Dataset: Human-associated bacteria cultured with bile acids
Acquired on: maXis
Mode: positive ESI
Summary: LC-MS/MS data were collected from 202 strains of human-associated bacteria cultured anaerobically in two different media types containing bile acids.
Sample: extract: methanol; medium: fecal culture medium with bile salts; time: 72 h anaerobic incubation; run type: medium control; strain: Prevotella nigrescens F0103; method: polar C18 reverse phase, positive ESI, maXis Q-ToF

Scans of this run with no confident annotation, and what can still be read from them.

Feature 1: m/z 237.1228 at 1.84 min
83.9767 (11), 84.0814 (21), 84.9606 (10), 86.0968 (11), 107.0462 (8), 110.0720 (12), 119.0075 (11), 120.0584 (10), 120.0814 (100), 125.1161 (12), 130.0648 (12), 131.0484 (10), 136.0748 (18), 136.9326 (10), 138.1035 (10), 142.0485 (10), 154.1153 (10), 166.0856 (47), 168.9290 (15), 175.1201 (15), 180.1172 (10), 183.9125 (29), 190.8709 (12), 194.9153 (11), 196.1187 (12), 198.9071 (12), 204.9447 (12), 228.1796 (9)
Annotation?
Best ion formula, uncertain: C12H17N2O3+.
Candidates for C12H16N2O3 [M+H]+, with the chance of each: Ala-phe, CC(N)C(=O)NC(Cc1ccccc1)C(=O)O, p=22% | beta-Ala-Phe, NCCC(=O)NC(Cc1ccccc1)C(=O)O, p=7% | other, p=71%
Assigned peaks: 166.0856: C9H12NO2+ loss of C3H5NO | 136.0748: C8H10NO+ | 131.0484: C9H7O+ | 130.0648: C9H8N+ | 120.0814: C8H10N+ | 86.0968: C5H12N+ | 84.0814: C5H10N+

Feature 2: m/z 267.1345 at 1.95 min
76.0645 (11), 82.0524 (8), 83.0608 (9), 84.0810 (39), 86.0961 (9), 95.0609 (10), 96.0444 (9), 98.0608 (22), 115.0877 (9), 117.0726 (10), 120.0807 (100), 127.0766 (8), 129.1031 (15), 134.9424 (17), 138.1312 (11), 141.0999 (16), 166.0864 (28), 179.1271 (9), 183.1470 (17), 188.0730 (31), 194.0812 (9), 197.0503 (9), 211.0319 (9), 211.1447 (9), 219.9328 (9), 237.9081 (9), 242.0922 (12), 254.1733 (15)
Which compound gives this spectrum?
Likely formula C13H18N2O4 ([M+H]+, ion C13H19N2O4+). This scan alone may not settle the call.
Candidates for C13H18N2O4 [M+H]+, with the chance of each: H-Thr-Phe-OH, CC(O)C(N)C(=O)NC(Cc1ccccc1)C(=O)O, p=12% | other, p=88%
Assigned peaks: 211.1447: C11H19N2O2+ loss of C2O2 | 194.0812: C10H12NO3+ loss of C3H7NO | 166.0864: C9H12NO2+ | 129.1031: C6H13N2O+ | 120.0807: C8H10N+ | 98.0608: C5H8NO+ | 96.0444: C5H6NO+ | 95.0609: C5H7N2+ | 86.0961: C5H12N+ | 84.0810: C5H10N+ | 83.0608: C4H7N2+

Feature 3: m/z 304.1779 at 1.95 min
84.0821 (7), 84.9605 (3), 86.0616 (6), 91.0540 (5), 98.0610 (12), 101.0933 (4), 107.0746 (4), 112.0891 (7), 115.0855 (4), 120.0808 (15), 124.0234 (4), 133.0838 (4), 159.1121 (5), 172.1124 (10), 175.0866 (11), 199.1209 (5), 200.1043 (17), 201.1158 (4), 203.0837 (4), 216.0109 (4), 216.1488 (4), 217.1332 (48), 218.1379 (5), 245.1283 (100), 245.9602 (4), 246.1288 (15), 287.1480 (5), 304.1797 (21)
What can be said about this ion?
Likely N=C(N)NCCCC1NC(=O)C(Cc2ccccc2)NC1=O or a close isomer (C15H21N5O2, [M+H]+). Likely class: Carboxylic acids and derivatives.
Candidates for C15H21N5O2 [M+H]+, with the chance of each: N=C(N)NCCCC1NC(=O)C(Cc2ccccc2)NC1=O, p=72% | other, p=28%
Assigned peaks: 304.1797: C15H22N5O2+ precursor | 245.1283: C14H17N2O2+ loss of CH5N3 | 217.1332: C13H17N2O+ loss of C2H5N3O | 175.0866: C10H11N2O+ | 172.1124: C12H14N+ | 159.1121: C7H15N2O2+ | 120.0808: C8H10N+ | 98.0610: C5H8NO+ | 91.0540: C7H7+

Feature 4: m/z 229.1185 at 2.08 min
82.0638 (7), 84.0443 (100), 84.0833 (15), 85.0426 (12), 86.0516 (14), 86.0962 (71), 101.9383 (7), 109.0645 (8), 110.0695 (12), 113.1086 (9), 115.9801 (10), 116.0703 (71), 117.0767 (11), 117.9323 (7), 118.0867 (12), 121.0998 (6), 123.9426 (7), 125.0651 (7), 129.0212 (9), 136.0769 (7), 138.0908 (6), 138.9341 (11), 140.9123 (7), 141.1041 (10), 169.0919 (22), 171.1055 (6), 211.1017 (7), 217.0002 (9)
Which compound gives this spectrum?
Likely formula C10H16N2O4 ([M+H]+, ion C10H17N2O4+). Likely class: Carboxylic acids and derivatives. This scan alone may not settle the call.
Candidates for C10H16N2O4 [M+H]+, with the chance of each: Pyroglutamylvaline, CC(C)C(NC(=O)C1CCC(=O)N1)C(=O)O, p=20% | other, p=80%
Assigned peaks: 138.0908: C8H12NO+ loss of C2H5NO3 | 118.0867: C5H12NO2+ | 116.0703: C5H10NO2+ | 109.0645: C7H9O+ | 86.0962: C5H12N+ | 84.0443: C4H6NO+

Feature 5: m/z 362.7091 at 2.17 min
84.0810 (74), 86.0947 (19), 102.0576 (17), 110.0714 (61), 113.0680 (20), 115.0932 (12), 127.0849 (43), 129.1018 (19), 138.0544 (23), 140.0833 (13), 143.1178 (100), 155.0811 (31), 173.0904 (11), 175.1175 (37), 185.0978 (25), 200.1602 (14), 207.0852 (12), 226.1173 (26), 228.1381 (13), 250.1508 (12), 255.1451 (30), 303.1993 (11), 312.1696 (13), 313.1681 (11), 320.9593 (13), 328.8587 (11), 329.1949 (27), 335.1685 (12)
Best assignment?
Low-mass fragments fit 84.0810 C5H10N+. Possible markers: 84.0810 (lysine or pipecolate immonium).

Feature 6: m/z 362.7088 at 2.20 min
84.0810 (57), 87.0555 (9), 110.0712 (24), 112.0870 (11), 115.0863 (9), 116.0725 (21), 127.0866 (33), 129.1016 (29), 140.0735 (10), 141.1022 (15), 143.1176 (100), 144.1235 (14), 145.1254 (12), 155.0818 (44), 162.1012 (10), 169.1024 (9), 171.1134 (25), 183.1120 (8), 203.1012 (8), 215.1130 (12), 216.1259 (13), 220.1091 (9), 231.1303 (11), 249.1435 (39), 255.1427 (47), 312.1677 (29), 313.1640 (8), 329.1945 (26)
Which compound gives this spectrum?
Low-mass fragments fit 115.0863 C5H11N2O+, 87.0555 C3H7N2O+, 84.0810 C5H10N+. Possible markers: 84.0810 (lysine or pipecolate immonium).

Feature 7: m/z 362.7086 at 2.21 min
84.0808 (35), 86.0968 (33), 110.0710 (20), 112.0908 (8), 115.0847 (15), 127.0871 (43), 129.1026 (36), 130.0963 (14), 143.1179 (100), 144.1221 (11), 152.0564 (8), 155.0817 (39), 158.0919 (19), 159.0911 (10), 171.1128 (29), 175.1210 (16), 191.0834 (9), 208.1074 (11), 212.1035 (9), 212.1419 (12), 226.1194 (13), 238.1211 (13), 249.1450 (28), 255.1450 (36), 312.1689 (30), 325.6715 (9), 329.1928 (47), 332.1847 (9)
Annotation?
Low-mass fragments fit 159.0911 C10H11N2+, 158.0919 C6H12N3O2+, 129.1026 C6H13N2O+, 127.0871 C6H11N2O+, 110.0710 C5H8N3+, 86.0968 C5H12N+, 84.0808 C5H10N+. Possible markers: 110.0710 (histidine immonium), 86.0968 (leucine or isoleucine immonium), 84.0808 (lysine or pipecolate immonium).

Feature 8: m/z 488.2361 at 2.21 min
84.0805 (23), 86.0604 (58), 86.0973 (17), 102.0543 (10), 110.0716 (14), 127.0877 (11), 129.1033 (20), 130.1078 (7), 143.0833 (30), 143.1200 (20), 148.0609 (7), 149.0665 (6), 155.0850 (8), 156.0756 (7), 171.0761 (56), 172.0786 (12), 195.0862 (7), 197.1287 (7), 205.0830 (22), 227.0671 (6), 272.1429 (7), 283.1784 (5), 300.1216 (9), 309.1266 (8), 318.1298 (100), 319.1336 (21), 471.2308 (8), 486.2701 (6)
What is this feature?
Likely formula C20H33N5O9 ([M+H]+, ion C20H34N5O9+).
Candidates for C20H33N5O9 [M+H]+, with the chance of each: CC(C)CC(NC(=O)CN)C(=O)N1CC(O)CC1C(=O)NCC(=O)NC(CCC(=O)O)C(=O)O, p=25% | CCC(C)C(NC(=O)CN)C(=O)N1CC(O)CC1C(=O)NCC(=O)NC(CCC(=O)O)C(=O)O (in silico), p=3% | other, p=72%
Assigned peaks: 318.1298: C12H20N3O7+ | 300.1216: C17H18NO4+ | 227.0671: C9H11N2O5+ | 205.0830: C7H13N2O5+ | 197.1287: C10H17N2O2+ | 195.0862: C7H15O6+ | 171.0761: C7H11N2O3+ | 155.0850: C12H11+ | 110.0716: C5H8N3+ | 102.0543: C4H8NO2+ | 86.0973: C5H12N+ | 86.0604: C4H8NO+ | 84.0805: C5H10N+

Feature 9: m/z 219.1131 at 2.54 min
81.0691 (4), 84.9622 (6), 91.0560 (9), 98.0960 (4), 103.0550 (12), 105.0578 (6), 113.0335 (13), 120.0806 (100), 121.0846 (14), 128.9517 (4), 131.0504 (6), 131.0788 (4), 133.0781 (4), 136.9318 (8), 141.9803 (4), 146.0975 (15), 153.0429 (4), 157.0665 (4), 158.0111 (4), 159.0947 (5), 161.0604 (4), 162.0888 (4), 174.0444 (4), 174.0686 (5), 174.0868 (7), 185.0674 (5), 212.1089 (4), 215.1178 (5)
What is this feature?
Likely formula C12H14N2O2 ([M+H]+, ion C12H15N2O2+). Likely class: Carboxylic acids and derivatives. This scan alone may not settle the call.
Candidates for C12H14N2O2 [M+H]+, with the chance of each: Cyclo(L-Phe-Ala), CC1NC(=O)C(Cc2ccccc2)NC1=O, p=47% | other, p=53%
Assigned peaks: 161.0604: C10H9O2+ loss of C2H6N2 | 120.0806: C8H10N+ loss of C4H5NO2 | 103.0550: C8H7+ | 81.0691: C6H9+

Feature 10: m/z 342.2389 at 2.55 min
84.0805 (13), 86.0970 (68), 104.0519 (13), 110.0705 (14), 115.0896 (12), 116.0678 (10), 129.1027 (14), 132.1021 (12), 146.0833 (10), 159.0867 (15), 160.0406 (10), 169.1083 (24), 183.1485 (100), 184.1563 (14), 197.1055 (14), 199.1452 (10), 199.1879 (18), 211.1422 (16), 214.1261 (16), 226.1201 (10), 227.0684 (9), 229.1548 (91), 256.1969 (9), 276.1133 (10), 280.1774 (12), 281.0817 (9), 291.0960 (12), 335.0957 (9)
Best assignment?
Likely formula C17H31N3O4 ([M+H]+, ion C17H32N3O4+).
Candidates for C17H31N3O4 [M+H]+, with the chance of each: diprotin A, CCC(C)C(N)C(=O)N1CCCC1C(=O)NC(C(=O)O)C(C)CC, p=22% | Leu-Pro-Ile, CCC(C)C(NC(=O)C1CCCN1C(=O)C(N)CC(C)C)C(=O)O, p=7% | Ile-Pro-Leu, CCC(C)C(N)C(=O)N1CCCC1C(=O)NC(CC(C)C)C(=O)O, p=4% | other, p=67%
Assigned peaks: 280.1774: C15H24N2O3+• | 229.1548: C11H21N2O3+ | 199.1452: C10H19N2O2+ | 197.1055: C10H15NO3+• | 183.1485: C10H19N2O+ | 146.0833: C9H10N2+• | 132.1021: C6H14NO2+ | 129.1027: C6H13N2O+ | 110.0705: C5H8N3+ | 86.0970: C5H12N+ | 84.0805: C5H10N+

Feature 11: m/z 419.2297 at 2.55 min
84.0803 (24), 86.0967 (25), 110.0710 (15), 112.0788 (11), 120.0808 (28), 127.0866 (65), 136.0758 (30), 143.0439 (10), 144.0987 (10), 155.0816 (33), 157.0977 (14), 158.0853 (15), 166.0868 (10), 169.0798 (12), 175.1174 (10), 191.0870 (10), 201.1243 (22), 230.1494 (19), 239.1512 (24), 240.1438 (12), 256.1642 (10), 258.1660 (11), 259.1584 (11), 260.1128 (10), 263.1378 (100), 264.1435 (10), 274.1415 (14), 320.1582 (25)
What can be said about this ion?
Best ion formula, uncertain: C21H31N4O5+.
Assigned peaks: 274.1415: C14H18N4O2+• | 263.1378: C14H19N2O3+ | 260.1128: C9H16N4O5+• | 256.1642: C12H22N3O3+ | 239.1512: C11H19N4O2+ | 230.1494: C10H20N3O3+ | 201.1243: C9H17N2O3+ | 166.0868: C9H12NO2+ | 157.0977: C7H13N2O2+ | 155.0816: C7H11N2O2+ | 136.0758: C8H10NO+ | 127.0866: C6H11N2O+ | 120.0808: C8H10N+ | 110.0710: C5H8N3+ | 86.0967: C5H12N+ | 84.0803: C5H10N+

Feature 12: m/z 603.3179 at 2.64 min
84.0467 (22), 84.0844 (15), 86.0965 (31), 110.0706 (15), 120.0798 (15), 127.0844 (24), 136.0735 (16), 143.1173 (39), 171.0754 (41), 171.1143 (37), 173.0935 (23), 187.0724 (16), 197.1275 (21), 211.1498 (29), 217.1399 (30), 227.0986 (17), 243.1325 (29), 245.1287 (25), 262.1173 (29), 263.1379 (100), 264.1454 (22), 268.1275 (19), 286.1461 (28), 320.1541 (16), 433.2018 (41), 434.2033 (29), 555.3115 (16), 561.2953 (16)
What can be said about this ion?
Likely formula C29H42N6O8 ([M+H]+, ion C29H43N6O8+). This scan alone may not settle the call.
Assigned peaks: 434.2033: C20H28N5O6+ | 320.1541: C25H20+• | 286.1461: C20H18N2+• | 263.1379: C14H19N2O3+ | 245.1287: C14H17N2O2+ | 227.0986: C5H15N4O6+ | 217.1399: C7H17N6O2+ | 197.1275: C10H17N2O2+ | 143.1173: C7H15N2O+ | 120.0798: C8H10N+ | 110.0706: C5H8N3+ | 86.0965: C5H12N+

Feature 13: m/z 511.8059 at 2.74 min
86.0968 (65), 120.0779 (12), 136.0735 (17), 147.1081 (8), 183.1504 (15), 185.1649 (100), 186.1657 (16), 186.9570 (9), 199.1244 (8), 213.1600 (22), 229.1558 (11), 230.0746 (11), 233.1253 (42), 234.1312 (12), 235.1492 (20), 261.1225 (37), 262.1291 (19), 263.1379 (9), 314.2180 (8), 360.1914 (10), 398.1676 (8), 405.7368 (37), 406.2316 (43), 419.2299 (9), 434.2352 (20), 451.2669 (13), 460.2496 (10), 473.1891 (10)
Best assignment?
Low-mass fragments fit 86.0968 C5H12N+. Possible markers: 86.0968 (leucine or isoleucine immonium).

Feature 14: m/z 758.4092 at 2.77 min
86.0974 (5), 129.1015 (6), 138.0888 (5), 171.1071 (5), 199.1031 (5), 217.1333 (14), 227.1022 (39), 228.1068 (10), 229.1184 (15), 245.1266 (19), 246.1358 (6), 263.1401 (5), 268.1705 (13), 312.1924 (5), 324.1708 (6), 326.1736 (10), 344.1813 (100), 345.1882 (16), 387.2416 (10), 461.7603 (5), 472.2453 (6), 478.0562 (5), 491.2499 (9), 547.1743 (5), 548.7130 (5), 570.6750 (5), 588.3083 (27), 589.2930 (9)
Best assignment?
Likely formula C37H55N7O10 ([M+H]+, ion C37H56N7O10+). Likely class: Carboxylic acids and derivatives.
Candidates for C37H55N7O10 [M+H]+, with the chance of each: CC(NC(=O)C(N)C(C)C)C(=O)N1CCCC1C(=O)NC(Cc1ccccc1)C(=O)N1CCCC1C(=O)NC(CCC(=O)O)C(=O)NC(C(=O)O)C(C)C (in silico), p=22% | other, p=78%
Assigned peaks: 589.2930: C34H41N2O7+ | 588.3083: C34H42N3O6+ | 491.2499: C24H35N4O7+ | 324.1708: C19H22N3O2+ | 268.1705: C18H22NO+ | 263.1401: C14H19N2O3+ | 246.1358: C12H16N5O+ | 227.1022: C10H15N2O4+ | 217.1333: C13H17N2O+ | 199.1031: C4H15N4O5+ | 129.1015: C6H13N2O+ | 86.0974: C5H12N+

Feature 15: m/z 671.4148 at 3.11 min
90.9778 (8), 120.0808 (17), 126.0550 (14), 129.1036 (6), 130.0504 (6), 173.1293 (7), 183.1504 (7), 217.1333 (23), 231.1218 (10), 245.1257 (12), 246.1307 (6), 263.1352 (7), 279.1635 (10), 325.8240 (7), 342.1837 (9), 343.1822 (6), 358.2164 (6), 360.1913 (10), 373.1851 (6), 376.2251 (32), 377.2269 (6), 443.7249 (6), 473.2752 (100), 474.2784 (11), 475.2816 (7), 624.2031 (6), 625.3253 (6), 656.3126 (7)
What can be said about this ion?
Best ion formula, uncertain: C35H55N6O7+.
Candidates for C35H54N6O7 [M+H]+, with the chance of each: CC(C)CC(NC(=O)C(Cc1ccccc1)NC(=O)C1CCCN1C(=O)C1CCCN1C(=O)C(NC(=O)C(N)C(C)C)C(C)C)C(=O)O, p=21% | other, p=79%
Assigned peaks: 473.2752: C25H37N4O5+ | 360.1913: C19H26N3O4+ | 358.2164: C25H28NO+ | 343.1822: C23H23N2O+ | 263.1352: C9H19N4O5+ | 231.1218: C11H19O5+ | 217.1333: C13H17N2O+ | 173.1293: C8H17N2O2+ | 130.0504: C5H8NO3+ | 126.0550: C6H8NO2+ | 120.0808: C8H10N+

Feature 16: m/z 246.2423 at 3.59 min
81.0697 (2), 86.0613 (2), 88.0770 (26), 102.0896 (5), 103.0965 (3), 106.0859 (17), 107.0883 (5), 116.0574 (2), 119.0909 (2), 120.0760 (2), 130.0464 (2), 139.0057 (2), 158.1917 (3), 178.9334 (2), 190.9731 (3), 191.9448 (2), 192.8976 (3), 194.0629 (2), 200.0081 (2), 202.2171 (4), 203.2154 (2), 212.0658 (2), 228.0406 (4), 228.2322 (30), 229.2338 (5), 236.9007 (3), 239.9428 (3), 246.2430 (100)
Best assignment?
The ion is C14H32NO2+. This scan alone may not settle the call.

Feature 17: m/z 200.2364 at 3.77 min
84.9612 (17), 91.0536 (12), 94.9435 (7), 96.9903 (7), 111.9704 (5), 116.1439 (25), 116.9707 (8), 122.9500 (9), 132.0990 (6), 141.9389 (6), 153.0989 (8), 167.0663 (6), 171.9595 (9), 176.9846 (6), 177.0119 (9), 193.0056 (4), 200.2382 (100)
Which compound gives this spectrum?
The ion is C13H30N+. This scan alone may not settle the call.

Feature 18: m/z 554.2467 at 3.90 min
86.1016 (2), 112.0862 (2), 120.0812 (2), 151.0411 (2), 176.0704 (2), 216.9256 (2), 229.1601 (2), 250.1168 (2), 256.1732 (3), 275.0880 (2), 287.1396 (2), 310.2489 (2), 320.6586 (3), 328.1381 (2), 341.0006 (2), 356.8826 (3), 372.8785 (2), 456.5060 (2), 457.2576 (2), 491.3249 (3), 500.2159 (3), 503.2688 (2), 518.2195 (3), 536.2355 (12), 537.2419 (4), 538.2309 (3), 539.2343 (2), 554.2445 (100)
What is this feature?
Tentative formulas, best first: C27H35F3N3O6+ 0.18. Precursor loses H2O to 536.2355, 3 H2O to 500.2159. Low-mass fragments fit 120.0812 C8H10N+, 112.0862 C5H10N3+. Possible markers: 120.0812 (phenylalanine immonium).

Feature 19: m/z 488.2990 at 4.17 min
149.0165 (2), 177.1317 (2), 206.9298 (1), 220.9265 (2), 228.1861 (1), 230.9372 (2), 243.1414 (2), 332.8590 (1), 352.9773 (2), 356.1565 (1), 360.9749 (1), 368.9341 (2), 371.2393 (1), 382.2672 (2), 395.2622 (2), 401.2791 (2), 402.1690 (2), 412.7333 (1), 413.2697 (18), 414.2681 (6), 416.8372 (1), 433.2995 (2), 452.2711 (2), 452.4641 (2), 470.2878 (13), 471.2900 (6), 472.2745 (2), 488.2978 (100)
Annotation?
Tentatively glycocholic acid, CC(CCC(=O)NCC(=O)O)C1CCC2C3C(O)CC4CC(O)CCC4(C)C3CC(O)C12C or a related isomer (C26H43NO6, [M+Na]+). Likely class: Steroids and steroid derivatives.
Assigned peaks: 488.2978: C26H43NNaO6+ precursor | 470.2878: C26H41NNaO5+ loss of H2O | 413.2697: C26H37O4+ loss of H6NNaO2 | 371.2393: C18H36NaO6+
